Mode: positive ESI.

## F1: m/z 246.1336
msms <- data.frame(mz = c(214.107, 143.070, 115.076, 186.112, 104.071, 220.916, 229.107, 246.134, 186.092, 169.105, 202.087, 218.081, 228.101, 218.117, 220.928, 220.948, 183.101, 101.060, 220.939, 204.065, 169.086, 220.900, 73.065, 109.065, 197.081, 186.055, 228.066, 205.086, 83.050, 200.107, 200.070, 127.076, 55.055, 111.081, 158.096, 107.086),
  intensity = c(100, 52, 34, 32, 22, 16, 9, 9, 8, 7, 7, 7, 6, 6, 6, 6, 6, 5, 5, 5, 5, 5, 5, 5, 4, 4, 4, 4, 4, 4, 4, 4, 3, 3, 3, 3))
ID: Likely formula C11H19NO5 ([M+H]+, ion C11H20NO5+). Likely class: Carboxylic acids and derivatives. It comes off at 4.7 min.
Peak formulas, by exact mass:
  246.134 C11H20NO5+ (precursor)
  229.107 C11H17O5+ loss of NH3
  214.107 C10H16NO4+ loss of CH4O
  197.081 C10H13O4+ loss of CH7NO
  186.112 C9H16NO3+ loss of C2H4O2
  183.101 C10H15O3+ loss of CH5NO2
  169.086 C9H13O3+ loss of C2H7NO2
  143.070 C7H11O3+ loss of C4H9NO2
  115.076 C6H11O2+ loss of C5H9NO3
  109.065 C7H9O+ loss of C4H11NO4
  104.071 C4H10NO2+ loss of C7H10O3
  101.060 C5H9O2+ loss of C6H11NO3
  73.065 C4H9O+ loss of C7H11NO4
Possible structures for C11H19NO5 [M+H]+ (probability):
  O=C(O)CCCCCC(=O)NCCCC(=O)O (in silico) 15%
  something else 85%

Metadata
Source given for the study: Synechococcus and Environmental
Acquired on: Q-Exactive HF
Preparation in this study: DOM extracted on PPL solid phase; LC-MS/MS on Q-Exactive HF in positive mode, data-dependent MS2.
Method: Q-Exactive HF, positive mode, MS2
Study: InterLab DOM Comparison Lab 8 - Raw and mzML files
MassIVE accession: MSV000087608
